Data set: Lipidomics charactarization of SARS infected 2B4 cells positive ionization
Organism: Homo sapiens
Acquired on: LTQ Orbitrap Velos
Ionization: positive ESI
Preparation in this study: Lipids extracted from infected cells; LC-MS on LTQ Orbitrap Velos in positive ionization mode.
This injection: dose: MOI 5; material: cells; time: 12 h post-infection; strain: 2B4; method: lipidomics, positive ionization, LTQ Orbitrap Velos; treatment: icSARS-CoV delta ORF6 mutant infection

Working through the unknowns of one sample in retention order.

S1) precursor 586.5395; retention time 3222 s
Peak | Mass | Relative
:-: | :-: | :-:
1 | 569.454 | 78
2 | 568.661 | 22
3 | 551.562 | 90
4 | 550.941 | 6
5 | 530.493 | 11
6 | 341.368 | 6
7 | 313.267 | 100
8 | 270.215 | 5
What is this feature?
Ion formula C35H72NO5+; adduct and structure open. A better scan would help confirm this. Much of the strong signal is not assigned to this ion.

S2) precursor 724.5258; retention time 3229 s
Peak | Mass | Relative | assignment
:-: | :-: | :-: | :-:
1 | 706.596 | 15 | 
2 | 364.283 | 100 | C22H38NO3+
3 | 361.279 | 31 | 
Which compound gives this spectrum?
Best ion formula, uncertain: C41H75NO7P+. Likely class: Glycerophospholipids. A better scan would help confirm this. (p = 0.85)

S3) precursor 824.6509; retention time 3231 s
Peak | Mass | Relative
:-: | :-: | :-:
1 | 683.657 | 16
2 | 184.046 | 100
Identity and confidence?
Ion formula C48H91NO7P+; adduct and structure open. A better scan would help confirm this.

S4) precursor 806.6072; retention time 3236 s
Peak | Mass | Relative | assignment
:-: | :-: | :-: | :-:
1 | 788.661 | 14 | 
2 | 665.668 | 10 | 
3 | 446.373 | 12 | C29H50O3+•
4 | 420.363 | 100 | C30H46N+
5 | 387.332 | 37 | 
6 | 184.055 | 6 | 
Identity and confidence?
Best ion formula, uncertain: C47H85NO7P+. A better scan would help confirm this. (p = 0.69)

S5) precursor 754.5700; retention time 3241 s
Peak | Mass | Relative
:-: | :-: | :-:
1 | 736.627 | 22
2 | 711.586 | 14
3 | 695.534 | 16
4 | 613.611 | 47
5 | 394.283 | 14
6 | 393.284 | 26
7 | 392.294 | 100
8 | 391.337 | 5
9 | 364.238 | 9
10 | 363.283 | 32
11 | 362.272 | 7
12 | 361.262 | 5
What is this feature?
Best ion formula, uncertain: C43H81NO7P+.

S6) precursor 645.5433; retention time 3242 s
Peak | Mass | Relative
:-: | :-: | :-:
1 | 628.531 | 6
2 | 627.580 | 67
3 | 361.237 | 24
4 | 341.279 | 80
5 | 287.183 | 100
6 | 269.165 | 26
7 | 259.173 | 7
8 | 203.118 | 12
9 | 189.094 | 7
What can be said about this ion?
Ion formula C41H73O5+; adduct and structure open. A better scan would help confirm this. Much of the strong signal is not assigned to this ion.

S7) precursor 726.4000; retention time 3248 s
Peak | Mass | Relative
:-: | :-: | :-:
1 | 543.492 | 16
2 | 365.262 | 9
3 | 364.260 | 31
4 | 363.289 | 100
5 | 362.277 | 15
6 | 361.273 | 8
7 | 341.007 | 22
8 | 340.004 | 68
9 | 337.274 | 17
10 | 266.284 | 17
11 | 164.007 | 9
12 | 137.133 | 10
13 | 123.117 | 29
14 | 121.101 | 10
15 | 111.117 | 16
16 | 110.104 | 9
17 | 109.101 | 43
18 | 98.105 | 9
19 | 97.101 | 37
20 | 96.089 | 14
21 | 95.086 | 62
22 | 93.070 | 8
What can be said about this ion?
Low-mass fragments fit 137.133 C10H17+, 123.117 C9H15+, 121.101 C9H13+, 111.117 C8H15+, 109.101 C8H13+, 97.101 C7H13+, 95.086 C7H11+, 93.070 C7H9+.

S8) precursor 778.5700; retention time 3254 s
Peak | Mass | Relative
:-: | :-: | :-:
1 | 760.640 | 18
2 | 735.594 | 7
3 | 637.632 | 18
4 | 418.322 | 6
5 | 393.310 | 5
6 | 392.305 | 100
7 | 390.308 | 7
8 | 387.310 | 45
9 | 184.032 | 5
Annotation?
Best ion formula, uncertain: C45H81NO7P+. Likely class: Glycerophospholipids. A better scan would help confirm this. (p = 0.88)

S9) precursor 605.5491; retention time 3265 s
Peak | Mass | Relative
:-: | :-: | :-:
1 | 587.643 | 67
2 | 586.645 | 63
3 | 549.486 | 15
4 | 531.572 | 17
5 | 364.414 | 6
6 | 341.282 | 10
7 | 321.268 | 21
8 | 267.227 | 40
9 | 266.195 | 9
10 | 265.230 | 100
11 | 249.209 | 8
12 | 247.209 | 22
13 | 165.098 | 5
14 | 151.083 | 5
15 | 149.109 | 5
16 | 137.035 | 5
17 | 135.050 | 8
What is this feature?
Ion formula C39H73O4+; adduct and structure open. A better scan would help confirm this. Much of the strong signal is not assigned to this ion.

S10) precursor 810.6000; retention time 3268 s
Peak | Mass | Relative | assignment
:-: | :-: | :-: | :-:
1 | 792.696 | 5 | 
2 | 751.602 | 89 | C45H84O6P+ (loss of CHNO2)
3 | 750.622 | 100 | 
4 | 669.643 | 26 | C45H83NO2+•
5 | 668.672 | 12 | 
6 | 648.654 | 9 | 
7 | 647.639 | 17 | 
8 | 631.667 | 4 | 
9 | 630.638 | 18 | 
10 | 629.646 | 37 | 
11 | 628.633 | 7 | 
12 | 627.600 | 9 | 
13 | 626.650 | 4 | 
14 | 625.556 | 10 | C42H73O3+ (loss of C4H12NO5P)
15 | 184.007 | 68 | 
What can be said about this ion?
Best ion formula, uncertain: C46H85NO8P+. Likely class: Glycerophospholipids. (p = 0.83)

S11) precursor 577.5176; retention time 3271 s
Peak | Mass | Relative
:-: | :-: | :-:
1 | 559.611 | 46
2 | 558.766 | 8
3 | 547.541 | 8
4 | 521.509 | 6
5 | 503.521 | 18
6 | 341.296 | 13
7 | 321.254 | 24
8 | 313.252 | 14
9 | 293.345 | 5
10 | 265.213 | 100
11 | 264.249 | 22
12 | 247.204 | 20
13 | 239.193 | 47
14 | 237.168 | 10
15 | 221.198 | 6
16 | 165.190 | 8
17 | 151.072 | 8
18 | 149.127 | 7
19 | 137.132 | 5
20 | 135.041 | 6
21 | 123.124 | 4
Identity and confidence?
Ion formula C37H69O4+; adduct and structure open. A better scan would help confirm this. Much of the strong signal is not assigned to this ion.

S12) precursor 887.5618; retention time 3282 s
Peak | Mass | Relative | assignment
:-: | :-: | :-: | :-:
1 | 869.545 | 6 | 
2 | 627.583 | 100 | 
3 | 605.616 | 18 | 
4 | 343.295 | 4 | 
5 | 341.303 | 5 | C21H41O3+
6 | 283.004 | 42 | 
Best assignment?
Tentatively the lipid PI 38:4 (C47H83O13P, [M+H]+). A better scan would help confirm this. (p = 0.69)

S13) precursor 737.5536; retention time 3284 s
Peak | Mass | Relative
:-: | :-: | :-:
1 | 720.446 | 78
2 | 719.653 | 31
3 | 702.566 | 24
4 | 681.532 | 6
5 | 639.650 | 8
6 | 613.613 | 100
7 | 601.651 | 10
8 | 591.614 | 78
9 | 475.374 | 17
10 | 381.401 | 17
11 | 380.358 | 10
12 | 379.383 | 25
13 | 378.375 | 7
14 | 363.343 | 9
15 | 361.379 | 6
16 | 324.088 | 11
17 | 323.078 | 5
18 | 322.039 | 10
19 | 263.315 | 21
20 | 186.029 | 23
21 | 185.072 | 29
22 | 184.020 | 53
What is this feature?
Best ion formula, uncertain: C42H78N2O6P+. A better scan would help confirm this. Much of the strong signal is not assigned to this ion.

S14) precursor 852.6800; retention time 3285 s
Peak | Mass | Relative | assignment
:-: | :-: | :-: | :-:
1 | 711.702 | 100 | C49H91O2+ (loss of CH4NO5P)
2 | 710.706 | 16 | 
3 | 709.713 | 6 | 
4 | 653.631 | 9 | 
5 | 184.043 | 44 | 
Identity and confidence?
Best ion formula, uncertain: C50H95NO7P+. A better scan would help confirm this. (p = 0.81)

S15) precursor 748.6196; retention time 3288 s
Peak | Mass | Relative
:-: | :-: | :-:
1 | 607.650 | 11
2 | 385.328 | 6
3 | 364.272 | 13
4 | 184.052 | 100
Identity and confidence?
Likely the lipid PC O-34:0 (C42H86NO7P, [M+H]+). (p = 0.80)

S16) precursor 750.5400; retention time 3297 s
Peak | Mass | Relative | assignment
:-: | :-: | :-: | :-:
1 | 732.577 | 33 | 
2 | 707.548 | 5 | 
3 | 626.620 | 18 | 
4 | 609.581 | 17 | 
5 | 392.305 | 32 | 
6 | 390.276 | 70 | C20H41NO4P+
7 | 387.278 | 52 | C24H37NO3+•
8 | 372.087 | 14 | 
9 | 371.031 | 34 | 
10 | 365.213 | 7 | 
11 | 364.252 | 100 | 
12 | 361.256 | 20 | 
13 | 359.269 | 9 | 
14 | 186.014 | 8 | 
15 | 185.005 | 20 | 
16 | 184.009 | 78 | 
Annotation?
Best ion formula, uncertain: C43H77NO7P+. (p = 0.71)

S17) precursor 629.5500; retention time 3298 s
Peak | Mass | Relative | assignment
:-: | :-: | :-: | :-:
1 | 629.547 | 61 | precursor
2 | 341.304 | 24 | C21H41O3+
3 | 313.252 | 12 | C22H33O+
4 | 282.279 | 11 | 
5 | 280.263 | 19 | 
6 | 265.271 | 19 | 
7 | 264.268 | 68 | 
8 | 263.256 | 37 | 
9 | 262.253 | 100 | 
10 | 250.252 | 10 | 
11 | 163.148 | 15 | C12H19+
12 | 135.117 | 13 | C10H15+
13 | 133.101 | 11 | C10H13+
14 | 131.085 | 10 | C10H11+
15 | 123.117 | 16 | C9H15+
16 | 121.101 | 23 | C9H13+
17 | 119.085 | 10 | C9H11+
18 | 109.101 | 29 | C8H13+
19 | 107.085 | 18 | C8H11+
20 | 97.101 | 18 | C7H13+
21 | 95.085 | 50 | C7H11+
22 | 93.070 | 27 | C7H9+
What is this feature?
Best ion formula, uncertain: C41H73O4+. A better scan would help confirm this. (p = 0.74)

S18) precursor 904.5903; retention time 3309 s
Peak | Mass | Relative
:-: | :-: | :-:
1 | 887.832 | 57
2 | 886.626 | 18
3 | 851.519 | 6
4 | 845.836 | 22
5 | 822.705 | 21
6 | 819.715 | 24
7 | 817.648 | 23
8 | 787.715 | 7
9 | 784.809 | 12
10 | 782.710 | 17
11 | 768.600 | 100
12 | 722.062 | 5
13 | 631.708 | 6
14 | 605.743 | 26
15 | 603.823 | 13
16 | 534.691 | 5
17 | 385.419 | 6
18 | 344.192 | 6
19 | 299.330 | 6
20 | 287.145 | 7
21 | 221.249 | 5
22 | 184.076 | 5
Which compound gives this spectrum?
Best ion formula, uncertain: C47H87NO13P+. Much of the strong signal is not assigned to this ion.

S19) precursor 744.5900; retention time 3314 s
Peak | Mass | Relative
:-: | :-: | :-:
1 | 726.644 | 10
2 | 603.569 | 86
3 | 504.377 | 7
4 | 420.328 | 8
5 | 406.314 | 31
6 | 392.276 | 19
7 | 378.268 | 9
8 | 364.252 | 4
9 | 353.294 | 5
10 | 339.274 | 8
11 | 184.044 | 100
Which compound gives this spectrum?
Best ion formula, uncertain: C42H83NO7P+.

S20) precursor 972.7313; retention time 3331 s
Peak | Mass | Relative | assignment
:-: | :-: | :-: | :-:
1 | 810.759 | 38 | 
2 | 792.739 | 5 | 
3 | 648.677 | 81 | 
4 | 632.713 | 10 | 
5 | 630.667 | 100 | 
6 | 618.678 | 9 | 
7 | 264.232 | 5 | C17H30NO+
What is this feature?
Ion formula C54H102NO13+; adduct and structure open. Likely class: Sphingolipids. A better scan would help confirm this. (p = 0.98)

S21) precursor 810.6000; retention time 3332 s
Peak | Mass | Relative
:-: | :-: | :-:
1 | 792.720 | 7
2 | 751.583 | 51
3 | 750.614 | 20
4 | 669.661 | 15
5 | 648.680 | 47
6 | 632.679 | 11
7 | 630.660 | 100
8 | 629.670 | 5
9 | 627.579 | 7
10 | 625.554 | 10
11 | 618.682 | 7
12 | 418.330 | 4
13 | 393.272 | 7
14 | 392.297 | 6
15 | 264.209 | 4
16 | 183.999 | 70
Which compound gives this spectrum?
Best ion formula, uncertain: C46H85NO8P+.

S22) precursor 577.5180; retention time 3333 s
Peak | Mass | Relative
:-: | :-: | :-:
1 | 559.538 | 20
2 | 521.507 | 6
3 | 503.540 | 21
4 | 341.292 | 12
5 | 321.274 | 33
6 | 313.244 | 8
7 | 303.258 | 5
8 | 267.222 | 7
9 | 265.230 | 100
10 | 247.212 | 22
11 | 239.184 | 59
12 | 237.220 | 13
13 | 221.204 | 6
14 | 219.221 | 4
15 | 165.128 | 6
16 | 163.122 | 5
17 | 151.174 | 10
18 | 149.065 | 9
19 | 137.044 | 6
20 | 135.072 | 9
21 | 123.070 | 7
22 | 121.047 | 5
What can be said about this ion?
Best ion formula, uncertain: C37H69O4+. A better scan would help confirm this. Much of the strong signal is not assigned to this ion.
